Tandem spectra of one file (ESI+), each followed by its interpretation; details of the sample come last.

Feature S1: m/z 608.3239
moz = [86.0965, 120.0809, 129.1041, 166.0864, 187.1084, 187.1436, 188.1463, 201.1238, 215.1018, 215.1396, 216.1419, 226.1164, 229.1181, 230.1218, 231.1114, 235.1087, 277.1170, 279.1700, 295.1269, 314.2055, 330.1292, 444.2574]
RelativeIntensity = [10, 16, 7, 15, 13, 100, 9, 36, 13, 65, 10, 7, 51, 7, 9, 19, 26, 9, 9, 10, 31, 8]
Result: By mass alone: 86.0965 C5H12N+. No formula scored well. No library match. Eluted at 3.9 min.

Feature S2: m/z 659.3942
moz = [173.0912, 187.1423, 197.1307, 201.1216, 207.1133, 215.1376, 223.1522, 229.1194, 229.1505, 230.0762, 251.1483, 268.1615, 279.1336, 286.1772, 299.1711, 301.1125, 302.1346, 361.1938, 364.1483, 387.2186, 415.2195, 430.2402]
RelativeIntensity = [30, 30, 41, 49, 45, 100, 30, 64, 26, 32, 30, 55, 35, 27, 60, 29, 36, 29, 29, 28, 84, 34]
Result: By mass alone: 173.0912 C7H13N2O3+. No formula scored well. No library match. Eluted at 3.9 min.

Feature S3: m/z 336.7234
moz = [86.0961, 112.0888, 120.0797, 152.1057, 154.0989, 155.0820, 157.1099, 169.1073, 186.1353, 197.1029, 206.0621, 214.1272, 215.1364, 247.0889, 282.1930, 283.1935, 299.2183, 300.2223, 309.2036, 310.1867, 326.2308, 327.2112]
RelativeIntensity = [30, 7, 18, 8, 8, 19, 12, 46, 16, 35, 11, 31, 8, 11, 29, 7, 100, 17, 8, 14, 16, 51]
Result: By mass alone: 86.0961 C5H12N+. Often a marker: 86.0961 (leucine or isoleucine immonium); isomers are possible. No formula scored well. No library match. Eluted at 3.9 min.

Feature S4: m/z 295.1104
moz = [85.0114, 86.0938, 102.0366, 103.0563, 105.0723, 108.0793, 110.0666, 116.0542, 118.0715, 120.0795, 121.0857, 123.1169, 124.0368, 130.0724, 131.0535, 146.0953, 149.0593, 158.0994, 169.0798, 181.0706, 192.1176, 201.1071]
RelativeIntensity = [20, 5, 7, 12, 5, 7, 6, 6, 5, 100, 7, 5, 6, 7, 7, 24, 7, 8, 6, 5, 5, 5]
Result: Tentative composition C14H19N2O3S+. (p = 0.53). Eluted at 3.8 min.
Peak assignments: m/z 102.0366 C4H8NS+ | m/z 103.0563 C5H11S+ | m/z 105.0723 C5H13S+ | m/z 120.0795 C8H10N+ | m/z 123.1169 C9H15+ | m/z 146.0953 C10H12N+ | m/z 149.0593 C9H9O2+ | m/z 158.0994 C8H16NS+ | m/z 169.0798 C8H13N2S+

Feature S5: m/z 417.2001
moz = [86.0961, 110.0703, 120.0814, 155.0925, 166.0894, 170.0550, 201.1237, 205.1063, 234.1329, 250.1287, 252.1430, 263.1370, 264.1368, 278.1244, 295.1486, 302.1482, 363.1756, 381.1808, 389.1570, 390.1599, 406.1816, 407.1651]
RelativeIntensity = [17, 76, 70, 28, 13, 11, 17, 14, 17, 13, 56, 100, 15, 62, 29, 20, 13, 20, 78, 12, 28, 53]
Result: By mass alone: 170.0550 C6H8N3O3+, 155.0925 C6H11N4O+, 86.0961 C5H12N+. Often a marker: 86.0961 (leucine or isoleucine immonium); isomers are possible. No formula scored well. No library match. Eluted at 3.8 min.

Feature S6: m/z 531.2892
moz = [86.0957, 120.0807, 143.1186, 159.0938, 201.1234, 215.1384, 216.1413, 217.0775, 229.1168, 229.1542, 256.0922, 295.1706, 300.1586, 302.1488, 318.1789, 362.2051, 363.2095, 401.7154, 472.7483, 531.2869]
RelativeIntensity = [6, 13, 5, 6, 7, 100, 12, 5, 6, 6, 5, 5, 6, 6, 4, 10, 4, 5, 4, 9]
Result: By mass alone: 120.0807 C8H10N+, 86.0957 C5H12N+. No formula scored well. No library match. Eluted at 3.8 min.

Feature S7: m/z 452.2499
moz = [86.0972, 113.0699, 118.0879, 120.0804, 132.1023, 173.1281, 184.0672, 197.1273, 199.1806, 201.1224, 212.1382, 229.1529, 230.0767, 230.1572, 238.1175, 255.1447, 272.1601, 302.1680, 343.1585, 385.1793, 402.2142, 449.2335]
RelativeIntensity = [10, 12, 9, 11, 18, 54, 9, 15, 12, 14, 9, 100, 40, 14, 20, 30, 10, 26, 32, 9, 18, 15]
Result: By mass alone: 173.1281 C8H17N2O2+, 120.0804 C8H10N+. No formula scored well. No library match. Eluted at 4.1 min.

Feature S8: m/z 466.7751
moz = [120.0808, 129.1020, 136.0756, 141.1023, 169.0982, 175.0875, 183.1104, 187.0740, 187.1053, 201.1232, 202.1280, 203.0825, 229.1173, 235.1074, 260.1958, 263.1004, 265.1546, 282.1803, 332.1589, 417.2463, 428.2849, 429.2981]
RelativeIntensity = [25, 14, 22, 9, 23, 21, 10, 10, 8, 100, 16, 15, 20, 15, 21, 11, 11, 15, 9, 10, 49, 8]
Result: By mass alone: 136.0756 C8H10NO+, 129.1020 C6H13N2O+, 120.0808 C8H10N+. Often a marker: 136.0756 (tyrosine immonium), 120.0808 (phenylalanine immonium); isomers are possible. No formula scored well. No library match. Eluted at 3.8 min.

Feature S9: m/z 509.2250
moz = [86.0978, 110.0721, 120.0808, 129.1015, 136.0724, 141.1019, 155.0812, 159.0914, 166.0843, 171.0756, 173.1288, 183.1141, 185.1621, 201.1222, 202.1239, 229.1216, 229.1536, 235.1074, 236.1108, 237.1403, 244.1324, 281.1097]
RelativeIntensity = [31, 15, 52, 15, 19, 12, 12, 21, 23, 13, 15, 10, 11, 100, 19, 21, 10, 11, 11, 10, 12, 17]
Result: By mass alone: 171.0756 C7H11N2O3+, 159.0914 C10H11N2+, 155.0812 C7H11N2O2+, 141.1019 C7H13N2O+, 129.1015 C6H13N2O+, 120.0808 C8H10N+. Often a marker: 159.0914 (tryptophan immonium), 120.0808 (phenylalanine immonium); isomers are possible. No formula scored well. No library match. Eluted at 3.8 min.

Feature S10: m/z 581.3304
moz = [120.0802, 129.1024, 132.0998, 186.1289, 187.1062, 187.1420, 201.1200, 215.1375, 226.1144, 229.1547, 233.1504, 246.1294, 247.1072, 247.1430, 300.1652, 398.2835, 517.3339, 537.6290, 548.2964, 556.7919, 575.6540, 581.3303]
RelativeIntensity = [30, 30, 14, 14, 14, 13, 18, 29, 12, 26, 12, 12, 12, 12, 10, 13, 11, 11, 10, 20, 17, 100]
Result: By mass alone: 120.0802 C8H10N+. Often a marker: 120.0802 (phenylalanine immonium); isomers are possible. No formula scored well. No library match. Eluted at 4.0 min.

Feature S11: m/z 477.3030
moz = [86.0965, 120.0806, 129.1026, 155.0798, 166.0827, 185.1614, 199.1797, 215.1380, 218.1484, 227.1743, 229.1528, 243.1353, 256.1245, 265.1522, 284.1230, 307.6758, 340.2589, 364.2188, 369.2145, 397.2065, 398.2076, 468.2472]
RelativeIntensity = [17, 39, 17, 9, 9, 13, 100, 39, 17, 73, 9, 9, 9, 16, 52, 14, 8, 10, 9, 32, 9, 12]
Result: By mass alone: 120.0806 C8H10N+, 86.0965 C5H12N+. Often a marker: 120.0806 (phenylalanine immonium), 86.0965 (leucine or isoleucine immonium); isomers are possible. No formula scored well. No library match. Eluted at 3.8 min.

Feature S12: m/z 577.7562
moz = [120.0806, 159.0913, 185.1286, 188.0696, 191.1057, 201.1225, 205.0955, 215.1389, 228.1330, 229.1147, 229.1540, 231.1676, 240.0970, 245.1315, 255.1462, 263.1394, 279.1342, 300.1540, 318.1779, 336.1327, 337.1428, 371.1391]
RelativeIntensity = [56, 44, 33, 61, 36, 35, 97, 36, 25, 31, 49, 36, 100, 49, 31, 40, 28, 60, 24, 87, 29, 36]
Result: By mass alone: 159.0913 C10H11N2+, 120.0806 C8H10N+. Often a marker: 159.0913 (tryptophan immonium), 120.0806 (phenylalanine immonium); isomers are possible. No formula scored well. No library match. Eluted at 3.9 min.

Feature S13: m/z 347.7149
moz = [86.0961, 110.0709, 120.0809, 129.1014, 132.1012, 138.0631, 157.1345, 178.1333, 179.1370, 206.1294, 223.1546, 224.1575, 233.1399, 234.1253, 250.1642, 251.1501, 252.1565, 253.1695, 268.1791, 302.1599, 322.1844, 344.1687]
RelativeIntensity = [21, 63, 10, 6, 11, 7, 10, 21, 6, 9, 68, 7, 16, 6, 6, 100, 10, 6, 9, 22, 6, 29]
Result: By mass alone: 132.1012 C6H14NO2+, 129.1014 C6H13N2O+, 110.0709 C5H8N3+, 86.0961 C5H12N+. Often a marker: 110.0709 (histidine immonium), 86.0961 (leucine or isoleucine immonium); isomers are possible. No formula scored well. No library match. Eluted at 3.8 min.

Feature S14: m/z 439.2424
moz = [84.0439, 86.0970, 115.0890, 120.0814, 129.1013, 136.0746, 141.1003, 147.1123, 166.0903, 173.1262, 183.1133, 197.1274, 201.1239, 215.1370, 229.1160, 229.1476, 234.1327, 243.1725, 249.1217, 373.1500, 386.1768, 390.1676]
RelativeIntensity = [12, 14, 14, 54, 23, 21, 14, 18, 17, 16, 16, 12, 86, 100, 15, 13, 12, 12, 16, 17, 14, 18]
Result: Tentative composition C22H35N2O7+. Eluted at 3.9 min.

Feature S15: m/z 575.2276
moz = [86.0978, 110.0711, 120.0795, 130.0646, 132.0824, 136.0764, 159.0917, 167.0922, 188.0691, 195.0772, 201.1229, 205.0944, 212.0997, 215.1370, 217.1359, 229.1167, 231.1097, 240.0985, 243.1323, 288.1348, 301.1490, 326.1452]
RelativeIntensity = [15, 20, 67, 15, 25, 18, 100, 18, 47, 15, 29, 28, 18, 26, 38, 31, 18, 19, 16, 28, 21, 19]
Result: Likely formula C26H34N6O7S ([M+H]+, ion C26H35N6O7S+). Likely class: Polypeptides. This scan alone may not settle the call. (p = 0.90). Eluted at 3.9 min.
Peak assignments: m/z 110.0711 C5H8N3+ | m/z 120.0795 C8H10N+ | m/z 130.0646 C9H8N+ | m/z 159.0917 C10H11N2+ | m/z 167.0922 C7H11N4O+ | m/z 188.0691 C11H10NO2+ | m/z 201.1229 C9H17N2O3+ | m/z 217.1359 C10H21N2OS+ | m/z 229.1167 C10H17N2O4+ | m/z 243.1323 C11H19N2O4+ | m/z 301.1490 C12H21N4O5+ | m/z 326.1452 C13H20N5O5+
Candidates for C26H34N6O7S [M+H]+, with the chance of each: CSCCC(NC(=O)C(CCC(N)=O)NC(=O)C1CCC(=O)N1)C(=O)NC(Cc1c[nH]c2ccccc12)C(=O)O (in silico) (18%) | other (82%)

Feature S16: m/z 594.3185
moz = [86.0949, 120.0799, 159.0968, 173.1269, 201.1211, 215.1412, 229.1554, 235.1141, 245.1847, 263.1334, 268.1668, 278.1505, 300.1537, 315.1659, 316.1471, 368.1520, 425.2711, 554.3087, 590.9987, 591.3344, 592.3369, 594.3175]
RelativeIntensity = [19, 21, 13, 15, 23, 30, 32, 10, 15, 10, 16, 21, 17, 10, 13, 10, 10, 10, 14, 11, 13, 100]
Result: By mass alone: 120.0799 C8H10N+. Often a marker: 120.0799 (phenylalanine immonium); isomers are possible. No formula scored well. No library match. Eluted at 4.0 min.

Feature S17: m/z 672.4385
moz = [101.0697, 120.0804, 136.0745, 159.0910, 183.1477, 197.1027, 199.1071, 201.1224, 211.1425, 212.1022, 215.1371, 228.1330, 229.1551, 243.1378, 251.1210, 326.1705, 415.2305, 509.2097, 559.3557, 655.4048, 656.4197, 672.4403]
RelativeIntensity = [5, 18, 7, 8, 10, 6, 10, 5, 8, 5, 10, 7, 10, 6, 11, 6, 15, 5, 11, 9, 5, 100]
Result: By mass alone: 159.0910 C10H11N2+, 120.0804 C8H10N+. Often a marker: 159.0910 (tryptophan immonium), 120.0804 (phenylalanine immonium); isomers are possible. No formula scored well. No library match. Eluted at 3.9 min.

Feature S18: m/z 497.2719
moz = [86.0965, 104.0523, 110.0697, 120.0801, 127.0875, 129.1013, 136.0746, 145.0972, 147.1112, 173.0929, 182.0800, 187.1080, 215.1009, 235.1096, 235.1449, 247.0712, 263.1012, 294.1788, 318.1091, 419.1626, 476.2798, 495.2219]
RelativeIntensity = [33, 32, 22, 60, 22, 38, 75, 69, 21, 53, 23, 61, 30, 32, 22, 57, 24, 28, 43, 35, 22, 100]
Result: By mass alone: 129.1013 C6H13N2O+, 120.0801 C8H10N+, 86.0965 C5H12N+. Often a marker: 120.0801 (phenylalanine immonium), 86.0965 (leucine or isoleucine immonium); isomers are possible. No formula scored well. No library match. Eluted at 4.0 min.

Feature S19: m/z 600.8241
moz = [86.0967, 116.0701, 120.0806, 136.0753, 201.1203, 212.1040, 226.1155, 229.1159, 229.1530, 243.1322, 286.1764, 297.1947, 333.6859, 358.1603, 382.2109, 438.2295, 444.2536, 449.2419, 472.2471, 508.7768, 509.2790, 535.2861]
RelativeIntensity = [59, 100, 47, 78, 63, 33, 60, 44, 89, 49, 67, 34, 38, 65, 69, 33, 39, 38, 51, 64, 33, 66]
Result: By mass alone: 136.0753 C8H10NO+, 120.0806 C8H10N+, 116.0701 C5H10NO2+. Often a marker: 136.0753 (tyrosine immonium), 120.0806 (phenylalanine immonium); isomers are possible. No formula scored well. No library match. Eluted at 3.8 min.

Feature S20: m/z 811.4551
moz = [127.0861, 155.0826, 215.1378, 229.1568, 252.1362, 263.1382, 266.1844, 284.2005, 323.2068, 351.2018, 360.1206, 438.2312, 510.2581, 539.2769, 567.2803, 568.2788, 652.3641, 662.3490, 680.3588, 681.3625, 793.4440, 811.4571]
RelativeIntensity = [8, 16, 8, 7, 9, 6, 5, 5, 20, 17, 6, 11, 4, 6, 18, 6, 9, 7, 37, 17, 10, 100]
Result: Tentative composition C37H63N8O12+. (p = 0.59). Eluted at 4.0 min.
Peak assignments: m/z 127.0861 C6H11N2O+ | m/z 215.1378 C10H19N2O3+ | m/z 229.1568 C14H19N3+• | m/z 252.1362 C15H16N4+• | m/z 263.1382 C14H19N2O3+ | m/z 266.1844 C14H24N3O2+ | m/z 284.2005 C19H26NO+ | m/z 323.2068 C16H27N4O3+ | m/z 360.1206 C20H16N4O3+• | m/z 438.2312 C19H36NO10+ | m/z 539.2769 C19H39N8O10+ | m/z 652.3641 C30H50N7O9+ | m/z 662.3490 C31H48N7O9+ | m/z 680.3588 C31H50N7O10+ | m/z 793.4440 C37H61N8O11+ (loss of H2O)

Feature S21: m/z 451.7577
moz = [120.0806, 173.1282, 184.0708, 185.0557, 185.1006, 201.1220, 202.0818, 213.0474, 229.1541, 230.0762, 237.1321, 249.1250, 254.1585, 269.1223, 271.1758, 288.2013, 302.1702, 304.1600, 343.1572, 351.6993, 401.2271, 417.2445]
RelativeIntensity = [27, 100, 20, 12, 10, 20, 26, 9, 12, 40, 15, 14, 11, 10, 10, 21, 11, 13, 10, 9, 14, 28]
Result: By mass alone: 173.1282 C8H17N2O2+, 120.0806 C8H10N+. Often a marker: 120.0806 (phenylalanine immonium); isomers are possible. No formula scored well. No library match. Eluted at 3.9 min.

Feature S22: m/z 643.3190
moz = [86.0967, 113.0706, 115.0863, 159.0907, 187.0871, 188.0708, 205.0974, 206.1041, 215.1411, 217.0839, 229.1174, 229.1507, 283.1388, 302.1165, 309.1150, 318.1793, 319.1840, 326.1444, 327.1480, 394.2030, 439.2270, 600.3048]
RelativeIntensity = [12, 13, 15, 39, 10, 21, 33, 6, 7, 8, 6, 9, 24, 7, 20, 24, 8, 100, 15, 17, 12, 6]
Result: Tentative composition C30H43N8O8+. (p = 0.51). Eluted at 4.1 min.
Peak assignments: m/z 86.0967 C5H12N+ | m/z 113.0706 C5H9N2O+ | m/z 115.0863 C5H11N2O+ | m/z 159.0907 C10H11N2+ | m/z 188.0708 C11H10NO2+ | m/z 229.1174 C10H17N2O4+ | m/z 283.1388 C12H19N4O4+ | m/z 302.1165 C20H16NO2+ | m/z 309.1150 C8H17N6O7+ | m/z 318.1793 C17H24N3O3+ | m/z 326.1444 C13H20N5O5+ | m/z 394.2030 C13H28N7O7+

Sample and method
Species: Homo sapiens
Acquired on: maXis
Sample metadata: method: Bruker maXis Impact II, C18 reversed-phase LC-MS/MS; material: sputum; extract: ethyl acetate and methanol; clinical group: cystic fibrosis
Data set: Longitudinal CF Sputum Samples
